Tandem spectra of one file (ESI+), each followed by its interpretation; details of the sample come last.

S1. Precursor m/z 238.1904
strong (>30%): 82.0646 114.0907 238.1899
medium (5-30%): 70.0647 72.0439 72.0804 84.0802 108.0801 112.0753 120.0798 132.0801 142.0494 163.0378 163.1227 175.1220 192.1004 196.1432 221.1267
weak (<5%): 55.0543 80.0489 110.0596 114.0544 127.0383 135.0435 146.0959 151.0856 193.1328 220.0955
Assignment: Best ion formula, uncertain: C13H24N3O+. Estimated probability 0.54. tR 3.0 min.
Assigned peaks: 238.1899 = C13H24N3O+ (precursor); 196.1432 = C10H18N3O+ (loss of C3H6); 193.1328 = C11H17N2O+ (loss of C2H7N); 175.1220 = C11H15N2+ (loss of C2H9NO); 163.1227 = C10H15N2+ (loss of C3H9NO); 151.0856 = C8H11N2O+ (loss of C5H13N); 146.0959 = C10H12N+ (loss of C3H12N2O); 120.0798 = C8H10N+; 114.0907 = C6H12NO+; 112.0753 = C6H10NO+; 110.0596 = C6H8NO+; 108.0801 = C7H10N+; 84.0802 = C5H10N+; 82.0646 = C5H8N+; 80.0489 = C5H6N+; 72.0804 = C4H10N+; 72.0439 = C3H6NO+; 70.0647 = C4H8N+; 55.0543 = C4H7+
Structure candidates for C13H23N3O [M+H]+, most likely first: CC(=O)NCCCCNCCCn1cccc1 (in silico) (13%); something else (87%)

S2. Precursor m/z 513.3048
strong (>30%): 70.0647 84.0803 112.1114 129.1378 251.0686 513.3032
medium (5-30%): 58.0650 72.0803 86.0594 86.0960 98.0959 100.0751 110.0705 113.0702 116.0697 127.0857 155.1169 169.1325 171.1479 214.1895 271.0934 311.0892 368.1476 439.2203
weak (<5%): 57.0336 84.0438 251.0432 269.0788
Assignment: Small ions: 169.1325 C9H17N2O+, 155.1169 C8H15N2O+, 129.1378 C7H17N2+, 127.0857 C6H11N2O+, 116.0697 C5H10NO2+, 113.0702 C5H9N2O+, 112.1114 C7H14N+, 110.0705 C5H8N3+, 100.0751 C5H10NO+, 98.0959 C6H12N+, 86.0960 C5H12N+, 86.0594 C4H8NO+, 84.0803 C5H10N+, 84.0438 C4H6NO+, 72.0803 C4H10N+, 70.0647 C4H8N+, 58.0650 C3H8N+, 57.0336 C3H5O+. Commonly read as 84.0803 (lysine or pipecolate immonium), 70.0647 (proline immonium), though other structures fit. Ranked ion formulas (unconfirmed): C28H41N4O5+ 0.19. tR 3.0 min.

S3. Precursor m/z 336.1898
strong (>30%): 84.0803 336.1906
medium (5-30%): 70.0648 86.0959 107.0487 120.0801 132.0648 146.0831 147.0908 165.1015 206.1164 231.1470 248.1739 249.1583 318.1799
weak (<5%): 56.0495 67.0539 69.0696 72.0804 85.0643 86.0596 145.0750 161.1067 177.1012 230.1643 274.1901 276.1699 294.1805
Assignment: Best ion formula, uncertain: C17H26N3O4+. A better scan would help confirm this. Estimated probability 0.76. tR 3.0 min.
Assigned peaks: 336.1906 = C17H26N3O4+ (precursor); 318.1799 = C17H24N3O3+ (loss of H2O); 276.1699 = C15H22N3O2+ (loss of C2H4O2); 274.1901 = C16H24N3O+ (loss of CH2O3); 249.1583 = C14H21N2O2+ (loss of C3H5NO2); 248.1739 = C14H22N3O+ (loss of C3H4O3); 231.1470 = C14H19N2O+; 230.1643 = C14H20N3+; 206.1164 = C12H16NO2+; 177.1012 = C10H13N2O+; 165.1015 = C9H13N2O+; 161.1067 = C10H13N2+; 147.0908 = C9H11N2+; 146.0831 = C9H10N2+•; 145.0750 = C9H9N2+; 132.0648 = C5H10NO3+; 120.0801 = C8H10N+; 107.0487 = C7H7O+; 86.0959 = C5H12N+; 86.0596 = C4H8NO+; 85.0643 = C5H9O+; 84.0803 = C5H10N+; 72.0804 = C4H10N+; 70.0648 = C4H8N+; 69.0696 = C5H9+; 67.0539 = C5H7+; 56.0495 = C3H6N+

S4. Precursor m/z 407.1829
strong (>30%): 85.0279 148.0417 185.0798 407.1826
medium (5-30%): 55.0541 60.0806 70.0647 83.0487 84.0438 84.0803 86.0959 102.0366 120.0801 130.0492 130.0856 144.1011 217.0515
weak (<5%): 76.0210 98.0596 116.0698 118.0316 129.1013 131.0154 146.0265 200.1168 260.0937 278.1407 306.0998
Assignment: Ranked ion formulas (unconfirmed): C17H31N2O7S+ 0.80. The first would be C17H30N2O7S as [M+H]+. Under C17H31N2O7S+: main product ions: 260.0937 C11H18NO4S+, 217.0515 C9H13O4S+, 185.0798 C9H13O4+, 148.0417 C5H10NO2S+, 144.1011 C7H14NO2+, 131.0154 C5H7O2S+, 130.0856 C6H12NO2+, 130.0492 C5H8NO3+, 120.0801 C8H10N+, 102.0366 C4H8NS+, 86.0959 C5H12N+, 85.0279 C4H5O2+, 84.0803 C5H10N+, 84.0438 C4H6NO+, 83.0487 C5H7O+, 76.0210 C2H6NS+, 70.0647 C4H8N+, 60.0806 C3H10N+, 55.0541 C4H7+. tR 3.1 min.

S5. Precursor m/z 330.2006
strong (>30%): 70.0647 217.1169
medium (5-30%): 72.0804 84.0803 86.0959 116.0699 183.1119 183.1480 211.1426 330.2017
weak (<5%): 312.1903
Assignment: Tentatively Ile-Pro-Thr, CCC(C)C(N)C(=O)N1CCCC1C(=O)NC(C(=O)O)C(C)O or a related isomer (C15H27N3O5, [M+H]+). Class: Carboxylic acids and derivatives. Estimated probability 0.61. tR 3.2 min.
Assigned peaks: 330.2017 = C15H28N3O5+ (precursor); 217.1169 = C9H17N2O4+; 211.1426 = C11H19N2O2+; 183.1480 = C10H19N2O+; 183.1119 = C9H15N2O2+; 116.0699 = C5H10NO2+; 86.0959 = C5H12N+; 84.0803 = C5H10N+; 72.0804 = C4H10N+; 70.0647 = C4H8N+
Structure candidates for C15H27N3O5 [M+H]+, most likely first: Ile-Pro-Thr, CCC(C)C(N)C(=O)N1CCCC1C(=O)NC(C(=O)O)C(C)O (61%); Leu-Pro-Thr, CC(C)CC(N)C(=O)N1CCCC1C(=O)NC(C(=O)O)C(C)O (12%); something else (27%)

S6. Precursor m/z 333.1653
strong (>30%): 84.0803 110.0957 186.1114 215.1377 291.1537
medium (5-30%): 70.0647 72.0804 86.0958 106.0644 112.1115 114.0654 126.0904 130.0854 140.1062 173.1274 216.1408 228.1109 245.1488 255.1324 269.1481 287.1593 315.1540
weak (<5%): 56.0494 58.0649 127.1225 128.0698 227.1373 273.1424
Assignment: Best ion formula, uncertain: C14H25N2O7+. This ion alone may not settle the call. Estimated probability 0.51. tR 3.2 min.
Assigned peaks: 315.1540 = C14H23N2O6+ (loss of H2O); 291.1537 = C12H23N2O6+ (loss of C2H2O); 287.1593 = C13H23N2O5+ (loss of CH2O2); 273.1424 = C12H21N2O5+ (loss of C2H4O2); 269.1481 = C13H21N2O4+ (loss of CH2O2 + H2O); 255.1324 = C12H19N2O4+ (loss of C2H6O3); 245.1488 = C11H21N2O4+ (loss of C3H4O3); 227.1373 = C11H19N2O3+; 215.1377 = C10H19N2O3+; 186.1114 = C9H16NO3+; 173.1274 = C8H17N2O2+; 140.1062 = C8H14NO+; 130.0854 = C6H12NO2+; 128.0698 = C6H10NO2+; 127.1225 = C7H15N2+; 126.0904 = C7H12NO+; 112.1115 = C7H14N+; 110.0957 = C7H12N+; 106.0644 = C7H8N+; 86.0958 = C5H12N+; 84.0803 = C5H10N+; 72.0804 = C4H10N+; 70.0647 = C4H8N+; 58.0649 = C3H8N+; 56.0494 = C3H6N+

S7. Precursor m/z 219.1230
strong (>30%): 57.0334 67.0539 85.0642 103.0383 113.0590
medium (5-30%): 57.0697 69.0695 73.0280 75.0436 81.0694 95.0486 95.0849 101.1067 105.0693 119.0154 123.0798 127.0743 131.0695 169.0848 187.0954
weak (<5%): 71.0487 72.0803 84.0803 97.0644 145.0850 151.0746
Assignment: Small ions: 131.0695 C6H11O3+, 127.0743 C7H11O2+, 113.0590 C6H9O2+, 103.0383 C4H7O3+, 101.1067 C5H13N2+, 95.0849 C7H11+, 85.0642 C5H9O+, 81.0694 C6H9+, 75.0436 C3H7O2+, 73.0280 C3H5O2+, 69.0695 C5H9+, 67.0539 C5H7+, 57.0697 C4H9+, 57.0334 C3H5O+. tR 3.2 min.

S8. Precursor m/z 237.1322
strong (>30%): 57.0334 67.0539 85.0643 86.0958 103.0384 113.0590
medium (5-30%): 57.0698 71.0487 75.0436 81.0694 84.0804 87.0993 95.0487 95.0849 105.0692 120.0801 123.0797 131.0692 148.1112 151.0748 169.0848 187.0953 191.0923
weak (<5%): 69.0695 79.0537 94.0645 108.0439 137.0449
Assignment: Small ions: 131.0692 C6H11O3+, 120.0801 C8H10N+, 103.0384 C4H7O3+, 95.0487 C6H7O+, 86.0958 C5H12N+, 85.0643 C5H9O+, 84.0804 C5H10N+, 75.0436 C3H7O2+, 71.0487 C4H7O+, 67.0539 C5H7+, 57.0698 C4H9+, 57.0334 C3H5O+. Commonly read as 86.0958 (leucine or isoleucine immonium), though other structures fit. tR 3.2 min.

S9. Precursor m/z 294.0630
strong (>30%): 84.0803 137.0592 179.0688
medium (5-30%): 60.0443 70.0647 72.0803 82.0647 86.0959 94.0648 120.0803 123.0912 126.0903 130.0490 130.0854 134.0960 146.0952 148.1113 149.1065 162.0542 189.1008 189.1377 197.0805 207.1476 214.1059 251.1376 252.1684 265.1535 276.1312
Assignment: Precursor loses SO3 to 214.1059. Small ions: 146.0952 C10H12N+, 137.0592 C8H9O2+, 134.0960 C9H12N+, 130.0854 C6H12NO2+, 130.0490 C5H8NO3+, 123.0912 C7H11N2+, 120.0803 C8H10N+, 94.0648 C6H8N+, 86.0959 C5H12N+, 84.0803 C5H10N+, 82.0647 C5H8N+, 72.0803 C4H10N+, 70.0647 C4H8N+, 60.0443 C2H6NO+. Commonly read as 120.0803 (phenylalanine immonium), 86.0959 (leucine or isoleucine immonium), 84.0803 (lysine or pipecolate immonium), though other structures fit. Ranked ion formulas (unconfirmed): C10H16NO7S+ 0.16. tR 3.2 min.

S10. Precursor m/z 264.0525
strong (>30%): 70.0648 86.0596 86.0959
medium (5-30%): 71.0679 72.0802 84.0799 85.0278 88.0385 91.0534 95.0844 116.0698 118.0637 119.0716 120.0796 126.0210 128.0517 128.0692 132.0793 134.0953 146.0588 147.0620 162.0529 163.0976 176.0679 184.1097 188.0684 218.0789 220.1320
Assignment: Small ions: 120.0796 C8H10N+, 116.0698 C5H10NO2+, 95.0844 C7H11+, 91.0534 C7H7+, 88.0385 C3H6NO2+, 86.0959 C5H12N+, 86.0596 C4H8NO+, 85.0278 C4H5O2+, 84.0799 C5H10N+, 72.0802 C4H10N+, 70.0648 C4H8N+. Commonly read as 86.0959 (leucine or isoleucine immonium), 84.0799 (lysine or pipecolate immonium), 70.0648 (proline immonium), though other structures fit. Ranked ion formulas (unconfirmed): C9H14NO6S+ 0.44. tR 3.2 min.

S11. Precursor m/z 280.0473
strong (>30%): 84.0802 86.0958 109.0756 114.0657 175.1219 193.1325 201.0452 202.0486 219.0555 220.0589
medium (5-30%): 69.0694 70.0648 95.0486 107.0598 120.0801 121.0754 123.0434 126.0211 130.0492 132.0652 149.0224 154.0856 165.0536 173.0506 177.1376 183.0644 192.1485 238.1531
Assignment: Small ions: 154.0856 C8H12NO2+, 132.0652 C5H10NO3+, 130.0492 C5H8NO3+, 123.0434 C7H7O2+, 121.0754 C7H9N2+, 120.0801 C8H10N+, 114.0657 C4H8N3O+, 109.0756 C6H9N2+, 107.0598 C6H7N2+, 95.0486 C6H7O+, 86.0958 C5H12N+, 84.0802 C5H10N+, 70.0648 C4H8N+, 69.0694 C5H9+. Commonly read as 120.0801 (phenylalanine immonium), 86.0958 (leucine or isoleucine immonium), 84.0802 (lysine or pipecolate immonium), though other structures fit. tR 3.3 min.

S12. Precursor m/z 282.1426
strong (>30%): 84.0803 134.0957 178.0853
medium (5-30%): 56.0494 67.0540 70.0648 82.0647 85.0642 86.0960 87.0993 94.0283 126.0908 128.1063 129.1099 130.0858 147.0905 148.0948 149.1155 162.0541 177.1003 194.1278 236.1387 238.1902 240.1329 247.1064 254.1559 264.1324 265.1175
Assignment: Likely formula C13H19N3O4 ([M+H]+, ion C13H20N3O4+). Estimated probability 0.84. tR 3.3 min.
Assigned peaks: 265.1175 = C13H17N2O4+ (loss of NH3); 264.1324 = C13H18N3O3+ (loss of H2O); 247.1064 = C13H15N2O3+ (loss of H2O + NH3); 240.1329 = C11H18N3O3+ (loss of C2H2O); 236.1387 = C12H18N3O2+ (loss of CH2O2); 194.1278 = C10H16N3O+ (loss of C3H4O3); 178.0853 = C10H12NO2+; 177.1003 = C10H13N2O+; 162.0541 = C9H8NO2+; 149.1155 = C7H17O3+; 147.0905 = C9H11N2+; 134.0957 = C9H12N+; 130.0858 = C6H12NO2+; 128.1063 = C7H14NO+; 126.0908 = C7H12NO+; 94.0283 = C5H4NO+; 86.0960 = C5H12N+; 85.0642 = C5H9O+; 84.0803 = C5H10N+; 82.0647 = C5H8N+; 70.0648 = C4H8N+; 67.0540 = C5H7+; 56.0494 = C3H6N+
Structure candidates for C13H19N3O4 [M+H]+, most likely first: CC(=O)NC(CCCCNC(=O)c1ccc[nH]1)C(=O)O (in silico) (19%); something else (81%)

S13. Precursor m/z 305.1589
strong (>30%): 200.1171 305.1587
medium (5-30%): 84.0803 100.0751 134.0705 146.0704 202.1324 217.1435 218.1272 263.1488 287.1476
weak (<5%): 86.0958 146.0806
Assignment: Ranked ion formulas (unconfirmed): C15H21N4O3+ 0.90. The first would be C15H20N4O3 as [M+H]+. Under C15H21N4O3+: peaks explained: 287.1476 C15H19N4O2+, 263.1488 C13H19N4O2+, 218.1272 C12H16N3O+, 217.1435 C12H17N4+, 202.1324 C12H16N3+, 200.1171 C12H14N3+, 146.0704 C8H8N3+, 134.0705 C7H8N3+, 100.0751 C5H10NO+, 86.0958 C5H12N+, 84.0803 C5H10N+. tR 3.3 min.

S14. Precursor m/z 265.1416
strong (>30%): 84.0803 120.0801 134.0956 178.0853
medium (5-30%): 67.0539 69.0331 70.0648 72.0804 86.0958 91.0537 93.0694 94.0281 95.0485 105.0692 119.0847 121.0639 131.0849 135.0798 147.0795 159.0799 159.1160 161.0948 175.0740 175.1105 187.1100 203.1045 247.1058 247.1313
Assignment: Precursor loses H2O to 247.1313, C6H10O4 to 119.0847. Small ions: 159.1160 C12H15+, 135.0798 C9H11O+, 134.0956 C9H12N+, 131.0849 C10H11+, 121.0639 C8H9O+, 120.0801 C8H10N+, 119.0847 C9H11+, 105.0692 C8H9+, 95.0485 C6H7O+, 93.0694 C7H9+, 91.0537 C7H7+, 86.0958 C5H12N+, 84.0803 C5H10N+, 72.0804 C4H10N+, 70.0648 C4H8N+, 69.0331 C4H5O+, 67.0539 C5H7+. Commonly read as 120.0801 (phenylalanine immonium), 91.0537 (benzyl or tropylium), 86.0958 (leucine or isoleucine immonium), though other structures fit. tR 3.3 min.

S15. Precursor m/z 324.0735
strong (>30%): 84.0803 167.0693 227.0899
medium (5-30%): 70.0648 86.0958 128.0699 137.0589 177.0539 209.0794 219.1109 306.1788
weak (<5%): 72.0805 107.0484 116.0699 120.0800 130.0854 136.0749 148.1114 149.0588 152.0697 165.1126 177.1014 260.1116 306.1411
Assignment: Small ions: 128.0699 C6H10NO2+, 86.0958 C5H12N+, 84.0803 C5H10N+, 70.0648 C4H8N+. Commonly read as 84.0803 (lysine or pipecolate immonium), though other structures fit. Ranked ion formulas (unconfirmed): C11H18NO8S+ 0.22. tR 3.4 min.

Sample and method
Sample origin: Mus musculus
MS platform: Q Exactive
Method: Q Exactive
Material: feces
Strain: C57BL/6J
Title: Hyperglycemic Gut Antibiotic Resilience
Tags: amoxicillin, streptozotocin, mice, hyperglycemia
